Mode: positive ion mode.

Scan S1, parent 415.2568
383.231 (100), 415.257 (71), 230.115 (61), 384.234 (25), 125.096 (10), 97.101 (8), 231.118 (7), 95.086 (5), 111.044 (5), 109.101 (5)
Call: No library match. No formula scored well. Mass differences fit CH4O to 383.231. By mass alone: 125.096 C8H13O+, 97.101 C7H13+. Retention 4.1 min.

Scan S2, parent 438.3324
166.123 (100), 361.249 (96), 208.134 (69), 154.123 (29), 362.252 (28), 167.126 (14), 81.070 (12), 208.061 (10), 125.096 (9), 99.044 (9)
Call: Best ion formula, uncertain: C24H44N3O4+. Retention 4.1 min.
Peak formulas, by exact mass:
  m/z 361.249 C21H33N2O3+ loss of C3H11NO
  m/z 208.134 C12H18NO2+
  m/z 208.061 C10H10NO4+
  m/z 166.123 C10H16NO+
  m/z 154.123 C9H16NO+
  m/z 125.096 C8H13O+
  m/z 99.044 C5H7O2+
  m/z 81.070 C6H9+

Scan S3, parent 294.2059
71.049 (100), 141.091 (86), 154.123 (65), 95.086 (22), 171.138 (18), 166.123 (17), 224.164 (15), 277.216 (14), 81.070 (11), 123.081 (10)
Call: Best ion formula, uncertain: C17H28NO3+. Another ion of the same compound would help confirm this. Retention 4.1 min.
Peak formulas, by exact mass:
  m/z 224.164 C13H22NO2+ loss of C4H6O
  m/z 171.138 C10H19O2+
  m/z 166.123 C10H16NO+
  m/z 154.123 C9H16NO+
  m/z 141.091 C8H13O2+
  m/z 123.081 C8H11O+
  m/z 95.086 C7H11+
  m/z 81.070 C6H9+
  m/z 71.049 C4H7O+

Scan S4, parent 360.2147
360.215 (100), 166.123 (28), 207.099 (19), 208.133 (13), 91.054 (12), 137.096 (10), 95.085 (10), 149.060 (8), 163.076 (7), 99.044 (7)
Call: Likely formula C19H31NO4 ([M+Na]+, ion C19H31NNaO4+). Another ion of the same compound would help confirm this. Retention 4.2 min.
Peak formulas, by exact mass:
  m/z 360.215 C19H31NNaO4+ (precursor)
  m/z 208.133 C12H18NO2+
  m/z 207.099 C10H16NaO3+
  m/z 166.123 C10H16NO+
  m/z 163.076 C10H11O2+
  m/z 149.060 C9H9O2+
  m/z 137.096 C9H13O+
  m/z 99.044 C5H7O2+
  m/z 95.085 C7H11+
  m/z 91.054 C7H7+

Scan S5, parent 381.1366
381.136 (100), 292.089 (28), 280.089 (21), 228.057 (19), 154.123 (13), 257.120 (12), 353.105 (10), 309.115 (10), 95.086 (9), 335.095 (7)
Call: Best ion formula, uncertain: C22H22ClN2O2+. Retention 4.3 min.
Peak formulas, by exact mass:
  m/z 381.136 C22H22ClN2O2+ (precursor)
  m/z 353.105 C20H18ClN2O2+ loss of C2H4
  m/z 335.095 C20H16ClN2O+ loss of C2H6O
  m/z 309.115 C19H18ClN2+ loss of C3H4O2
  m/z 292.089 C19H15ClN+ loss of C3H7NO2
  m/z 280.089 C18H15ClN+
  m/z 257.120 C19H15N+•
  m/z 228.057 C14H11ClN+
  m/z 154.123 C9H16NO+
  m/z 95.086 C7H11+
Possible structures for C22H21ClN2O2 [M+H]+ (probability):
  CCOC(=O)N1C=CC(C2c3ccc(Cl)cc3CCc3cccnc32)=CC1 (in silico): 10%
  none of these: 90%

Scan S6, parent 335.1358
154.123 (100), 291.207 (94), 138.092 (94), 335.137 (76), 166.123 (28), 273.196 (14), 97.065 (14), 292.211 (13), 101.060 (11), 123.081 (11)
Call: Likely formula C18H20N2O3 ([M+Na]+, ion C18H20N2NaO3+). Class: Isoindoles and derivatives. Another ion of the same compound would help confirm this. Retention 4.4 min.
Peak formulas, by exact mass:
  m/z 335.137 C18H20N2NaO3+ (precursor)
  m/z 166.123 C10H16NO+
  m/z 154.123 C9H16NO+
  m/z 138.092 C8H12NO+
  m/z 123.081 C8H11O+
  m/z 101.060 C5H9O2+
  m/z 97.065 C6H9O+

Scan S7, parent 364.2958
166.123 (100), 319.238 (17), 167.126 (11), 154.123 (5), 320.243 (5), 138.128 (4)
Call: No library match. Tentative formulas, best first: C21H38N3O2+ 0.42. Mass differences fit C2H7N to 319.238. By mass alone: 166.123 C10H16NO+. Retention 4.5 min.

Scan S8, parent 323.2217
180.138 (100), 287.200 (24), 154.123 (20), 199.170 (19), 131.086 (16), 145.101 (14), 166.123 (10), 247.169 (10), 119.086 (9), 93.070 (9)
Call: Best ion formula, uncertain: C19H31O4+. Some main peaks are unassigned, so the spectrum may be mixed. Retention 4.7 min.

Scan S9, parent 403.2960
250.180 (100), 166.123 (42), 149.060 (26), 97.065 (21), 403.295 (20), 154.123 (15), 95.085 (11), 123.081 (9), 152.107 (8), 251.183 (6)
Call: Best ion formula, uncertain: C24H39N2O3+. Retention 4.8 min.
Peak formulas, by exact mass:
  m/z 403.295 C24H39N2O3+ (precursor)
  m/z 250.180 C15H24NO2+
  m/z 166.123 C10H16NO+
  m/z 154.123 C9H16NO+
  m/z 152.107 C9H14NO+
  m/z 149.060 C9H9O2+
  m/z 123.081 C8H11O+
  m/z 97.065 C6H9O+
  m/z 95.085 C7H11+

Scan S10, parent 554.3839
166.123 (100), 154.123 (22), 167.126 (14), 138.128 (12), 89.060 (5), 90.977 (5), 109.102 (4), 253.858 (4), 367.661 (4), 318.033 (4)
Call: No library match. Tentative formulas, best first: C34H52NO5+ 0.55. Under C34H52NO5+: assigned ions: 166.123 C10H16NO+, 154.123 C9H16NO+, 138.128 C9H16N+. Retention 5.3 min.

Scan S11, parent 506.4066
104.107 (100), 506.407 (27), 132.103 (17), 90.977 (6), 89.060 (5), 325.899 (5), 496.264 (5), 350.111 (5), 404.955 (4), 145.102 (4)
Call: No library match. Tentative formulas, best first: C27H56NO7+ 0.44. By mass alone: 132.103 C6H14NO2+, 104.107 C5H14NO+, 89.060 C4H9O2+. Often a marker: 104.107 (choline); isomers are possible. Retention 5.3 min.

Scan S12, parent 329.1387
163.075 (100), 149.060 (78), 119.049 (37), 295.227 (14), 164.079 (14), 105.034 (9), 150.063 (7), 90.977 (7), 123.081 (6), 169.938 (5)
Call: Tentatively 2-(2-benzoyloxyethoxy)ethyl 4-methylbenzoate, Cc1ccc(C(=O)OCCOCCOC(=O)c2ccccc2)cc1 (C19H20O5, [M+H]+). Class: Benzene and substituted derivatives. Retention 5.3 min.
Peak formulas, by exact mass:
  m/z 163.075 C10H11O2+
  m/z 149.060 C9H9O2+
  m/z 123.081 C8H11O+
  m/z 119.049 C8H7O+
  m/z 105.034 C7H5O+
Possible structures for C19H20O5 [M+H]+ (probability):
  2-(2-benzoyloxyethoxy)ethyl 4-methylbenzoate, Cc1ccc(C(=O)OCCOCCOC(=O)c2ccccc2)cc1: 59%
  none of these: 41%

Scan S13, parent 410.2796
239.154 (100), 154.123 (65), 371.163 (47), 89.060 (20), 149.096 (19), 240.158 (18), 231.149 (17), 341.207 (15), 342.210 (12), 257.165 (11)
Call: Best ion formula, uncertain: C25H36N3O2+. Retention 5.9 min.
Peak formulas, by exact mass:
  m/z 342.210 C24H26N2+•
  m/z 257.165 C16H21N2O+
  m/z 239.154 C16H19N2+
  m/z 231.149 C14H19N2O+
  m/z 154.123 C9H16NO+
  m/z 149.096 C10H13O+

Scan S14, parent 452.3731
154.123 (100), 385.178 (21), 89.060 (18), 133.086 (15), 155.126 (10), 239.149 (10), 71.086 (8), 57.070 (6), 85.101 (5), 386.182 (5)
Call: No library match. No formula scored well. By mass alone: 154.123 C9H16NO+, 133.086 C6H13O3+, 89.060 C4H9O2+, 85.101 C6H13+, 71.086 C5H11+, 57.070 C4H9+. Often a marker: 133.086 (polyethylene glycol unit), 89.060 (polyethylene glycol unit); isomers are possible. Retention 6.4 min.

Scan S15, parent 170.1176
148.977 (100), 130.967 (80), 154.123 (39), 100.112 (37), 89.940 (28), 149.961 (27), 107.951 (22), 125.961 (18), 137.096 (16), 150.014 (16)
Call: Best ion formula, uncertain: C9H16NO2+. Some main peaks are unassigned, so the spectrum may be mixed. Retention 9.5 min.

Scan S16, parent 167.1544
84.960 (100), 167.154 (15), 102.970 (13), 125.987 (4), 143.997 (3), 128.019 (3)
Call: Best ion formula, uncertain: C10H19N2+. This spectrum alone may not be enough to confirm it. Some main peaks are unassigned, so the spectrum may be mixed. Retention 9.8 min.

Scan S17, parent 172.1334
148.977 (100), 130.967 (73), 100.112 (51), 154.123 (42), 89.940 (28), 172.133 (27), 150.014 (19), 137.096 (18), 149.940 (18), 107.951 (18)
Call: Ion formula C9H18NO2+; adduct and structure open. Some main peaks are unassigned, so the spectrum may be mixed. Retention 9.8 min.
